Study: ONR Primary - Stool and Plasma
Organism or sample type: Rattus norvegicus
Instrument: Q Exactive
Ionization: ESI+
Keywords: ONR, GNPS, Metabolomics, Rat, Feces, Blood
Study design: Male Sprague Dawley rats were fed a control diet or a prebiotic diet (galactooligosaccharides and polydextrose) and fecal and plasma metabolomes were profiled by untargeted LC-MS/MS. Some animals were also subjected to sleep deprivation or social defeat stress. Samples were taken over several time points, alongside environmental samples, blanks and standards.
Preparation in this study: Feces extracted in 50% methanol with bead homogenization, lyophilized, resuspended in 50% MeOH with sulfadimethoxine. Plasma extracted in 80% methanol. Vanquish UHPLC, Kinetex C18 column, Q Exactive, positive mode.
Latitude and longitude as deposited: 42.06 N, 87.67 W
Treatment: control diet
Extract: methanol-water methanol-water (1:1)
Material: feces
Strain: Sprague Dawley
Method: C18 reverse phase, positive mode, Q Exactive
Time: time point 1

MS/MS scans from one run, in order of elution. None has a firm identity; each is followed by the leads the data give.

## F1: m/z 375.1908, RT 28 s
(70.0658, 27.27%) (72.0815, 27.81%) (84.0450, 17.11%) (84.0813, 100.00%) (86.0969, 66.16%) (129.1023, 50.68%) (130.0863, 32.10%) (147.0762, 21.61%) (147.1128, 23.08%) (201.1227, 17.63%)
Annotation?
Ranked ion formulas (unconfirmed): C20H27N2O5+ (89% of fragment height). If right, neutral C20H26N2O5, [M+H]+. Under C20H27N2O5+: fragments: 147.1128 C6H15N2O2+, 147.0762 C5H11N2O3+, 130.0863 C6H12NO2+, 129.1023 C6H13N2O+, 86.0969 C5H12N+, 84.0813 C5H10N+, 84.0450 C4H6NO+, 72.0815 C4H10N+, 70.0658 C4H8N+.

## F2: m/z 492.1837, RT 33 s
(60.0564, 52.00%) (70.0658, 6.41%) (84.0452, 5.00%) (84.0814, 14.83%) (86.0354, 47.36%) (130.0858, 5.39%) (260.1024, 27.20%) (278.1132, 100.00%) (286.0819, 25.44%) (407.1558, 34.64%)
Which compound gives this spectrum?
Fragments with one fitting formula: 84.0814 C5H10N+, 84.0452 C4H6NO+, 70.0658 C4H8N+.

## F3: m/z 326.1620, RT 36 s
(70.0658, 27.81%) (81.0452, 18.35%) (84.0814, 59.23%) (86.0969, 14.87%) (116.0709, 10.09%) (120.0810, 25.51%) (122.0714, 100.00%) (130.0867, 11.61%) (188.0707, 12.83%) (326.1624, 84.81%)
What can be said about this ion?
Fragments with one fitting formula: 130.0867 C6H12NO2+, 122.0714 C6H8N3+, 120.0810 C8H10N+, 116.0709 C5H10NO2+, 86.0969 C5H12N+, 84.0814 C5H10N+, 81.0452 C4H5N2+, 70.0658 C4H8N+. Ranked ion formulas (unconfirmed): C16H25ClN3O2+ (93% of fragment height).

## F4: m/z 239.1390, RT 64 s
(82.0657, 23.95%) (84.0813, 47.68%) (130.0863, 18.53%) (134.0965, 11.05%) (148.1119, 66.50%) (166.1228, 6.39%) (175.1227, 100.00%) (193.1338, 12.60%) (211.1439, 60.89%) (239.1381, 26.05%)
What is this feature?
Best ion formula, uncertain: C12H19N2O3+. Likely class: Carboxylic acids and derivatives. Confidence 0.82.
Assigned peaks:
m/z 239.1381 C12H19N2O3+ (precursor)
m/z 211.1439 C11H19N2O2+ loss of CO
m/z 193.1338 C11H17N2O+ loss of CH2O2
m/z 175.1227 C11H15N2+ loss of CH2O2 + H2O
m/z 166.1228 C10H16NO+ loss of C2H3NO2
m/z 148.1119 C10H14N+ loss of C2H5NO3
m/z 134.0965 C9H12N+
m/z 130.0863 C6H12NO2+
m/z 84.0813 C5H10N+
m/z 82.0657 C5H8N+
Ranked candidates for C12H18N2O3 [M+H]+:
2-amino-6-(2-formyl-5-methylpyrrol-1-yl)hexanoic acid, Cc1ccc(C=O)n1CCCCC(N)C(=O)O (in silico) (0.19)
not listed (0.81)

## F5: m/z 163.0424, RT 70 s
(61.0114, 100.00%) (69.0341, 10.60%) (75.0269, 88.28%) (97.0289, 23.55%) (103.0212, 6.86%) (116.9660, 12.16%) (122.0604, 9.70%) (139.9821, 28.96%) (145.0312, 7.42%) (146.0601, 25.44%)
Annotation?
Tentatively 5-methylsulfanyl-3-oxopentanoic acid, CSCCC(=O)CC(=O)O (C6H10O3S, [M+H]+). Confidence 0.53.
Assigned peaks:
m/z 145.0312 C6H9O2S+ loss of H2O
m/z 103.0212 C4H7OS+ loss of C2H4O2
m/z 97.0289 C5H5O2+ loss of CH6OS
m/z 75.0269 C3H7S+ loss of C3H4O3
m/z 69.0341 C4H5O+ loss of C2H6O2S
m/z 61.0114 C2H5S+
Ranked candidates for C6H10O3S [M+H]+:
5-methylsulfanyl-3-oxopentanoic acid, CSCCC(=O)CC(=O)O (0.53)
not listed (0.47)

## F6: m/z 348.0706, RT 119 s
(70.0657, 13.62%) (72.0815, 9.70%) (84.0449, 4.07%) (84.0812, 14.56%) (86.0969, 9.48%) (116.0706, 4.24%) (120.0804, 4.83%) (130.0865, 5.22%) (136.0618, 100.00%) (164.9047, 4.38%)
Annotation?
Likely adenosine 5'-monophosphate, Nc1ncnc2c1ncn2C1OC(COP(=O)(O)O)C(O)C1O (C10H14N5O7P, [M+H]+). Likely class: Purine nucleotides. Confidence 0.75.
Assigned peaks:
m/z 136.0618 C5H6N5+ protonated adenine
m/z 130.0865 C6H12NO2+
m/z 120.0804 C8H10N+
m/z 116.0706 C5H10NO2+
m/z 86.0969 C5H12N+
m/z 84.0812 C5H10N+
m/z 84.0449 C4H6NO+
m/z 72.0815 C4H10N+
m/z 70.0657 C4H8N+
Ranked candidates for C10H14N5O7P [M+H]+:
adenosine 5'-monophosphate, Nc1ncnc2c1ncn2C1OC(COP(=O)(O)O)C(O)C1O (0.75)
2'-Adenylic acid, Nc1ncnc2c1ncn2C1OC(CO)C(O)C1OP(=O)(O)O (0.03)
not listed (0.22)

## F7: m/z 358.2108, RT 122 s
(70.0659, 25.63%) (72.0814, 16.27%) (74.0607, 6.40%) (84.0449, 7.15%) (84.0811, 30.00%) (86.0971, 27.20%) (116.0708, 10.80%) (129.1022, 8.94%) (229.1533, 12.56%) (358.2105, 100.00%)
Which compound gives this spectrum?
Fragments with one fitting formula: 129.1022 C6H13N2O+, 116.0708 C5H10NO2+, 86.0971 C5H12N+, 84.0811 C5H10N+, 84.0449 C4H6NO+, 74.0607 C3H8NO+, 72.0814 C4H10N+.

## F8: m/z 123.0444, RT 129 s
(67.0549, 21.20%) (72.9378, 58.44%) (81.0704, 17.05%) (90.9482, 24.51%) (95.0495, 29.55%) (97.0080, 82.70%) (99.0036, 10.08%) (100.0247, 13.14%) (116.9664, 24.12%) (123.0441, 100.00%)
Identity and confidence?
C7H7O2+; most likely C7H6O2 as [M+H]+. No structure assigned.

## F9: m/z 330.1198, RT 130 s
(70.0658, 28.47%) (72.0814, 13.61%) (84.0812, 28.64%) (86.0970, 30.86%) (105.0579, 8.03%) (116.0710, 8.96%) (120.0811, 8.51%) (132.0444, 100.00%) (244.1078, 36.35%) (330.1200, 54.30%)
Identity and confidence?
Fragments with one fitting formula: 120.0811 C8H10N+, 116.0710 C5H10NO2+, 86.0970 C5H12N+, 84.0812 C5H10N+, 72.0814 C4H10N+, 70.0658 C4H8N+.

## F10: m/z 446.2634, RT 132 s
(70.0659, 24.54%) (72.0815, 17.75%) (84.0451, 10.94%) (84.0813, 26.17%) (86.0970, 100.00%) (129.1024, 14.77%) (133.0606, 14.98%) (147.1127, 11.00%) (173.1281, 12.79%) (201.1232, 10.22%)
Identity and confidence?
Fragments with one fitting formula: 147.1127 C6H15N2O2+, 129.1024 C6H13N2O+, 86.0970 C5H12N+, 84.0813 C5H10N+, 84.0451 C4H6NO+, 72.0815 C4H10N+.

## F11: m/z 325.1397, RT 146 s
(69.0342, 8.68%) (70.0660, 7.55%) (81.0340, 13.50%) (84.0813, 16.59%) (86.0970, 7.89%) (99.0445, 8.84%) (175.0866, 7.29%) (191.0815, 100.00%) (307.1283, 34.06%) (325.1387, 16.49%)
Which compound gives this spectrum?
Likely Quinoxalinedione + 2Methyl +, Cc1cc2[nH]c(=O)c(=O)n(CC(O)C(O)C(O)CO)c2cc1C (C15H20N2O6, [M+H]+). Likely class: Diazanaphthalenes. Confidence 0.74.
Assigned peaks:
m/z 325.1387 C15H21N2O6+ (precursor)
m/z 307.1283 C15H19N2O5+ loss of H2O
m/z 191.0815 C10H11N2O2+
m/z 175.0866 C10H11N2O+
m/z 99.0445 C5H7O2+
m/z 86.0970 C5H12N+
m/z 84.0813 C5H10N+
m/z 81.0340 C5H5O+
m/z 70.0660 C4H8N+
m/z 69.0342 C4H5O+
Ranked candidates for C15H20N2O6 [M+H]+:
Quinoxalinedione + 2Methyl +, Cc1cc2[nH]c(=O)c(=O)n(CC(O)C(O)C(O)CO)c2cc1C (0.74)
not listed (0.26)

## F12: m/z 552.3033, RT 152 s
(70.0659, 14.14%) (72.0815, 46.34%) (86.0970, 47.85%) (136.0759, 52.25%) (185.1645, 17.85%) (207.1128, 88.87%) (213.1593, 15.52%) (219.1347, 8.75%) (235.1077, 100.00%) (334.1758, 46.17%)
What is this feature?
Fragments with one fitting formula: 136.0759 C8H10NO+, 86.0970 C5H12N+, 72.0815 C4H10N+.

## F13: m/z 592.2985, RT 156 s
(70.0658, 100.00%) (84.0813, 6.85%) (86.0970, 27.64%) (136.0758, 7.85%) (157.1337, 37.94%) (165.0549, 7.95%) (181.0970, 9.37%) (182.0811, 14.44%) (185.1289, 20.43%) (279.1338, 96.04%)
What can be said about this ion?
Fragments with one fitting formula: 157.1337 C8H17N2O+, 136.0758 C8H10NO+, 86.0970 C5H12N+, 84.0813 C5H10N+, 70.0658 C4H8N+.

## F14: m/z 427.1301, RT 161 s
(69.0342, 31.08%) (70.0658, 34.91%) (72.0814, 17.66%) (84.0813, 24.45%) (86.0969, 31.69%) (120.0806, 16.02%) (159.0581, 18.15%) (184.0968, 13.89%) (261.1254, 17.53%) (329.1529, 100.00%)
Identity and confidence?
[M+H]+ of C15H27N2O8PS; a weak lead is CC=CC(=O)SCCNC(=O)CCNC(=O)C(O)C(C)(C)COP(=O)(O)O or something close to it. Likely class: Carboxylic acids and derivatives. Confidence 0.51.
Assigned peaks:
m/z 329.1529 C15H25N2O4S+ loss of H3PO4
m/z 261.1254 C12H22O4P+
m/z 184.0968 C9H14NO3+
m/z 120.0806 C8H10N+
m/z 86.0969 C5H12N+
m/z 84.0813 C5H10N+
m/z 72.0814 C4H10N+
m/z 70.0658 C4H8N+
m/z 69.0342 C4H5O+
Ranked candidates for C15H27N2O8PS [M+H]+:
CC=CC(=O)SCCNC(=O)CCNC(=O)C(O)C(C)(C)COP(=O)(O)O (0.36)
C=C(C)C(=O)SCCNC(=O)CCNC(=O)C(O)C(C)(C)COP(=O)(O)O (in silico) (0.04)
CC(C)(COP(=O)(O)O)C(O)C(=O)NCCC(=O)NCCSC(=O)C1CC1 (in silico) (0.03)
not listed (0.57)

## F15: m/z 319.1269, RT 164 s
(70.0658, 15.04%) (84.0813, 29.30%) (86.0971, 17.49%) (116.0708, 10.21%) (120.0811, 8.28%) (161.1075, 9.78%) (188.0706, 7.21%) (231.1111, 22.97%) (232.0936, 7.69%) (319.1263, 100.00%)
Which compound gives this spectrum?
Best ion formula, uncertain: C14H20N2NaO5+. Confidence 0.59.
Assigned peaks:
m/z 319.1263 C14H20N2NaO5+ (precursor)
m/z 231.1111 C11H16N2NaO2+ loss of C3H4O3
m/z 188.0706 C11H10NO2+
m/z 161.1075 C10H13N2+
m/z 120.0811 C8H10N+
m/z 116.0708 C5H10NO2+
m/z 86.0971 C5H12N+
m/z 84.0813 C5H10N+
m/z 70.0658 C4H8N+

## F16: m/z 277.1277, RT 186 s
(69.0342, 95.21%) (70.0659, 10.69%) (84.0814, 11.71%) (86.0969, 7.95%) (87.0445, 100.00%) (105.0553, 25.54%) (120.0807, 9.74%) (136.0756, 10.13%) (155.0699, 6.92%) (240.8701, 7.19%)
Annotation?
Fragments with one fitting formula: 136.0756 C8H10NO+, 120.0807 C8H10N+, 105.0553 C4H9O3+, 87.0445 C4H7O2+, 86.0969 C5H12N+, 84.0814 C5H10N+, 70.0659 C4H8N+, 69.0342 C4H5O+.

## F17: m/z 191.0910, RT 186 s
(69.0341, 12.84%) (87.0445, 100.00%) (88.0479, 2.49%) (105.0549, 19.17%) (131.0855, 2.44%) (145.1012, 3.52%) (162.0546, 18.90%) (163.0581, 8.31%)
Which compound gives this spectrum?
Best ion formula, uncertain: C8H15O5+. The call may need more than this one scan. Confidence 0.84.
Assigned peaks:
m/z 105.0549 C4H9O3+ loss of C4H6O2
m/z 87.0445 C4H7O2+
m/z 69.0341 C4H5O+
Ranked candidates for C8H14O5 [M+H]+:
CC(O)CC(=O)OC(C)CC(=O)O (0.19)
not listed (0.81)

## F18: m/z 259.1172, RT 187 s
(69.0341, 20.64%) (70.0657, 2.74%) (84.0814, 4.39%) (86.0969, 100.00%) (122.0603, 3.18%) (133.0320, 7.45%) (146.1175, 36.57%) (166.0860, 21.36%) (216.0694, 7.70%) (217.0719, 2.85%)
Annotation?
Fragments with one fitting formula: 86.0969 C5H12N+, 69.0341 C4H5O+.

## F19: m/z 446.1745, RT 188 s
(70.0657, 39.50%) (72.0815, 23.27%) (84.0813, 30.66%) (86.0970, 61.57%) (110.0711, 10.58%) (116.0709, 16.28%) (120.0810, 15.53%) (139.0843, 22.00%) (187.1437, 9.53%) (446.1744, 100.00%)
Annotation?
Fragments with one fitting formula: 120.0810 C8H10N+, 116.0709 C5H10NO2+, 110.0711 C5H8N3+, 86.0970 C5H12N+, 84.0813 C5H10N+, 72.0815 C4H10N+, 70.0657 C4H8N+.

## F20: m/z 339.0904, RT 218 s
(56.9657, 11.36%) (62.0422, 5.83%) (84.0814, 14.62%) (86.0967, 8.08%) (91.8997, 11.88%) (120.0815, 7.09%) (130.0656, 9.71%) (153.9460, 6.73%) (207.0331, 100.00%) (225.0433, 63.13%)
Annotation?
Reads as siloxane background ion. Confidence 0.95.

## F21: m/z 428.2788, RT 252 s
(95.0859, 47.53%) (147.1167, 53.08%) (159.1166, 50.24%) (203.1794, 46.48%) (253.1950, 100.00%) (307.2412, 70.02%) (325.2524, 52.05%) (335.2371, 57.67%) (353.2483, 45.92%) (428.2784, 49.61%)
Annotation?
[M+H-2H2O]+ of C26H41NO6; a weak lead is Glyco-delta22-omega-muricholic acid, CC(C=CC(=O)NCC(=O)O)C1CCC2C3C(O)C(O)C4CC(O)CCC4(C)C3CCC12C or something close to it. Likely class: Steroids and steroid derivatives. Confidence 0.58.
Assigned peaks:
m/z 428.2784 C26H38NO4+ (precursor)
m/z 353.2483 C24H33O2+ loss of C2H5NO2
m/z 335.2371 C24H31O+ loss of C2H7NO3
m/z 325.2524 C23H33O+
m/z 253.1950 C19H25+
m/z 203.1794 C15H23+
m/z 159.1166 C12H15+
m/z 147.1167 C11H15+
m/z 95.0859 C7H11+

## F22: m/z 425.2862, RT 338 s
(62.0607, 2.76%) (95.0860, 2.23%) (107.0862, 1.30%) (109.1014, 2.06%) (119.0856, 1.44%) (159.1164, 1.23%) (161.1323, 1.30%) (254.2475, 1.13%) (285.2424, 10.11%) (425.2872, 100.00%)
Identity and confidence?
Fragments with one fitting formula: 161.1323 C12H17+, 119.0856 C9H11+, 109.1014 C8H13+, 107.0862 C8H11+, 95.0860 C7H11+, 62.0607 C2H8NO+.

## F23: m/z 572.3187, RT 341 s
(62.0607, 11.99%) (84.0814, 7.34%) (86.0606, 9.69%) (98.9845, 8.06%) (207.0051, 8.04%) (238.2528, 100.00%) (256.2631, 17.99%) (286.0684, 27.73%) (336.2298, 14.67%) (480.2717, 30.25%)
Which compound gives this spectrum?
Ranked ion formulas (unconfirmed): C25H51NO11P+ (93% of fragment height); C30H47NNaO8+ (93% of fragment height). Under C25H51NO11P+: fragment formulas: 480.2717 C22H43NO8P+, 336.2298 C16H35NO4P+, 286.0684 C8H17NO8P+, 256.2631 C16H34NO+, 238.2528 C16H32N+, 207.0051 C6H8O6P+, 98.9845 H4O4P+, 86.0606 C4H8NO+, 84.0814 C5H10N+, 62.0607 C2H8NO+.

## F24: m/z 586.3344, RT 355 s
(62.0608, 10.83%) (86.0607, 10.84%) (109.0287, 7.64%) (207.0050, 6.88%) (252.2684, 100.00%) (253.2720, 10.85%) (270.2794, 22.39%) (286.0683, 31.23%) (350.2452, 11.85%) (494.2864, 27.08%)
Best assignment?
Fragments with one fitting formula: 109.0287 C6H5O2+, 86.0607 C4H8NO+. Ranked ion formulas (unconfirmed): C31H49NNaO8+ (79% of fragment height).

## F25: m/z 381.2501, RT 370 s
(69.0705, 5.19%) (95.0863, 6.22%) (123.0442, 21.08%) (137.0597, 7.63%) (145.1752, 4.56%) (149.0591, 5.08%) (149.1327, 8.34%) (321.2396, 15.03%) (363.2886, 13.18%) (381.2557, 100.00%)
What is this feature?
Fragments with one fitting formula: 149.1327 C11H17+, 123.0442 C7H7O2+, 69.0705 C5H9+.

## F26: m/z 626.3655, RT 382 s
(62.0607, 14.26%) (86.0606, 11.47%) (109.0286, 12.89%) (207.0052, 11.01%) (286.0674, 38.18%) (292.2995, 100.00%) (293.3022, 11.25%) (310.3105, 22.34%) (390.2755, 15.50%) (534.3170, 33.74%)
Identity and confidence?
Best ion formula, uncertain: C29H57NO11P+. Confidence 0.57.
Assigned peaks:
m/z 310.3105 C20H40NO+
m/z 292.2995 C20H38N+
m/z 207.0052 C6H8O6P+
m/z 109.0286 C6H5O2+
m/z 86.0606 C4H8NO+
m/z 62.0607 C2H8NO+

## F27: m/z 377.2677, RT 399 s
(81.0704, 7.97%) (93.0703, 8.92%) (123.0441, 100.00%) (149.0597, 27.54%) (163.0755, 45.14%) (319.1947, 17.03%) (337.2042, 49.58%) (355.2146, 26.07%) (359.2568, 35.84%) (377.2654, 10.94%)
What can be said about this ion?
Tentatively 9'-Carboxy-gamma-chromanol, Cc1c(O)cc2c(c1C)OC(C)(CCCC(C)CCCC(C)C(=O)O)CC2 (C23H36O4, [M+H]+). This scan alone may not settle the call. Confidence 0.63.
Assigned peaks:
m/z 377.2654 C23H37O4+ (precursor)
m/z 163.0755 C10H11O2+
m/z 149.0597 C9H9O2+
m/z 123.0441 C7H7O2+
m/z 93.0703 C7H9+
m/z 81.0704 C6H9+
Ranked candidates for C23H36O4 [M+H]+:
9'-Carboxy-gamma-chromanol, Cc1c(O)cc2c(c1C)OC(C)(CCCC(C)CCCC(C)C(=O)O)CC2 (0.63)
not listed (0.37)

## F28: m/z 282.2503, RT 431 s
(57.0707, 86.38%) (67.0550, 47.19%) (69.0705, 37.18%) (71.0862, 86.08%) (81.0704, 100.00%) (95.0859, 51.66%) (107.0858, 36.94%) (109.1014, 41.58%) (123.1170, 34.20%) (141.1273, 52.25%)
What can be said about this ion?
Best ion formula, uncertain: C18H33O2+. The selected precursor is its M+1 isotope peak. Confidence 0.86.

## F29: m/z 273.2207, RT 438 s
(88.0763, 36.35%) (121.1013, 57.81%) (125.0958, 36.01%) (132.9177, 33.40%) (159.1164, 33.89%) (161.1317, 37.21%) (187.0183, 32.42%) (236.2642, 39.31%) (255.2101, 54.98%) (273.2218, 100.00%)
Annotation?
C19H29O+; most likely C19H28O as [M+H]+. No structure assigned.

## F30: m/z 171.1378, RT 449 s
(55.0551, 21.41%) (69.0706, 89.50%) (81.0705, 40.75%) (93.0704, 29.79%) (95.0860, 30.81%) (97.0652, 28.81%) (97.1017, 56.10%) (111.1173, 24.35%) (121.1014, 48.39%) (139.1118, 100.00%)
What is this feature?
A weak lead: FA 9:1 methyl ester, C10H18O2, [M+H]+. Confidence 0.52.
Assigned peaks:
m/z 139.1118 C9H15O+ loss of CH4O
m/z 121.1014 C9H13+ loss of CH6O2
m/z 111.1173 C8H15+ loss of C2H4O2
m/z 97.1017 C7H13+ loss of C3H6O2
m/z 97.0652 C6H9O+ loss of C4H10O
m/z 95.0860 C7H11+ loss of C3H8O2
m/z 93.0704 C7H9+ loss of C3H10O2
m/z 81.0705 C6H9+ loss of C4H10O2
m/z 69.0706 C5H9+
m/z 55.0551 C4H7+
